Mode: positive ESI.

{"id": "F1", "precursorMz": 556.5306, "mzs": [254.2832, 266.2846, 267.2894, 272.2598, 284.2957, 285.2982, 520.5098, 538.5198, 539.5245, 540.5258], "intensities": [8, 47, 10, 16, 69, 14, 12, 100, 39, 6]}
Probably Cer 34:0;O3, C34H69NO4, as [M+H]+. Confidence 0.86. Retention 10.6 min.
Assigned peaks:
- m/z 266.2846 C18H36N+
- m/z 272.2598 C16H34NO2+
- m/z 284.2957 C18H38NO+
- m/z 520.5098 C34H66NO2+
- m/z 538.5198 C34H68NO3+

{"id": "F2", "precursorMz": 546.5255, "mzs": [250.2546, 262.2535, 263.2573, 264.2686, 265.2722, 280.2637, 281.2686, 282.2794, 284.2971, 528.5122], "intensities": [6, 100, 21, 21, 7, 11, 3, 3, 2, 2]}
Tentatively the lipid Cer 36:2;O2 (C36H69NO3, [M+H-H2O]+). Confidence 0.61. Retention 10.8 min.
Assigned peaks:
- m/z 250.2546 C17H32N+
- m/z 262.2535 C18H32N+
- m/z 264.2686 C18H34N+
- m/z 280.2637 C18H34NO+

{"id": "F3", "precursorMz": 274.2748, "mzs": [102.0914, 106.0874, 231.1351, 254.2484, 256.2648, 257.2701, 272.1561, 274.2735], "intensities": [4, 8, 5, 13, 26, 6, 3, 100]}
Tentatively Lauryldiethanolamine, CCCCCCCCCCCCN(CCO)CCO or a related isomer (C16H35NO2, [M+H]+). Confidence 0.65. Retention 10.5 min.
Structure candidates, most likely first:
- Lauryldiethanolamine, CCCCCCCCCCCCN(CCO)CCO as [M+H]+ 33%
- Palmitic acid, CCCCCCCCCCCCCCCC(=O)O as [M+NH4]+ 3%
- other 64%
Assigned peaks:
- m/z 102.0914 C5H12NO+
- m/z 106.0874 C4H12NO2+
- m/z 256.2648 C16H34NO+
- m/z 274.2735 C16H36NO2+ precursor

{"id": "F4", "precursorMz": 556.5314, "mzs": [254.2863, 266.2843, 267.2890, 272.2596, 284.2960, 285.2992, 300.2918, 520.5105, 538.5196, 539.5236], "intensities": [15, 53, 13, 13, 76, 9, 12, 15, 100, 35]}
Ion C34H70NO4+, likely [M+H]+ of C34H69NO4; structure open. Likely class: Sphingolipids. Confidence 0.93. Retention 10.7 min.
Assigned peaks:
- m/z 266.2843 C18H36N+
- m/z 272.2596 C16H34NO2+
- m/z 284.2960 C18H38NO+
- m/z 300.2918 C18H38NO2+
- m/z 520.5105 C34H66NO2+
- m/z 538.5196 C34H68NO3+

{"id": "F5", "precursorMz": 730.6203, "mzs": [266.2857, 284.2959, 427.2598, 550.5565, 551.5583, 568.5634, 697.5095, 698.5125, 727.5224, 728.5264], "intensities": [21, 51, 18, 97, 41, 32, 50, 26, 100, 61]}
Composition C42H84NO8+; not identified further. Retention 10.7 min.

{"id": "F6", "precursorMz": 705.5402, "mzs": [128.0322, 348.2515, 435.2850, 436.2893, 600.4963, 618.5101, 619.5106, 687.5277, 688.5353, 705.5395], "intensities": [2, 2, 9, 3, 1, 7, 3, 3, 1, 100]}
Ion C39H74N2NaO7+, likely [M+Na]+ of C39H74N2O7; structure open. Likely class: Carboxylic acids and derivatives. Confidence 0.99. Retention 10.6 min.
Structure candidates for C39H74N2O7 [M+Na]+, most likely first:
- CC(C)CCCCCCCCCCCCCC(=O)OC(CCCCCCCCCCCC(C)C)CC(=O)NCC(=O)NC(CO)C(=O)O 28%
- CCCCCCCCCCCCCCCCC(=O)OC(CCCCCCCC)CCCCCCCC(=O)NCC(=O)NC(CO)C(=O)O 21%
- other 51%
Assigned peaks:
- m/z 128.0322 C3H7NNaO3+
- m/z 348.2515 C19H35NNaO3+
- m/z 435.2850 C22H40N2NaO5+
- m/z 600.4963 C36H67NNaO4+
- m/z 687.5277 C39H72N2NaO6+
- m/z 705.5395 C39H74N2NaO7+ precursor

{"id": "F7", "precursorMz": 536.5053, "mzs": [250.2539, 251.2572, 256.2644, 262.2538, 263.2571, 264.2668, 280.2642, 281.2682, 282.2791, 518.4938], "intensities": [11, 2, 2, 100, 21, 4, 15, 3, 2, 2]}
Tentatively the lipid Cer 34:2;O2 (C34H65NO3, [M+H]+). Confidence 0.54. Retention 10.2 min.
Assigned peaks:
- m/z 250.2539 C17H32N+
- m/z 262.2538 C18H32N+
- m/z 280.2642 C18H34NO+

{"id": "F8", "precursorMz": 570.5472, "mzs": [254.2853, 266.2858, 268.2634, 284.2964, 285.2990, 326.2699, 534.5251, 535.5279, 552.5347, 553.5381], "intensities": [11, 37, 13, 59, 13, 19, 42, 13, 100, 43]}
Tentatively the lipid Cer 35:0;O3 (C35H71NO4, [M+H]+). Confidence 0.51. Retention 10.5 min.
Assigned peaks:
- m/z 254.2853 C17H36N+
- m/z 266.2858 C18H36N+
- m/z 268.2634 C17H34NO+
- m/z 284.2964 C18H38NO+
- m/z 534.5251 C35H68NO2+
- m/z 552.5347 C35H70NO3+

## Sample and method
Organism or sample type: Homo sapiens
Acquired on: maXis
Time: time point 1
Treatment: before tooth brushing
Material: saliva
Extract: methanol
Data set: SEED - Saliva Metabolomics
Tags: SEED, Saliva
Accession: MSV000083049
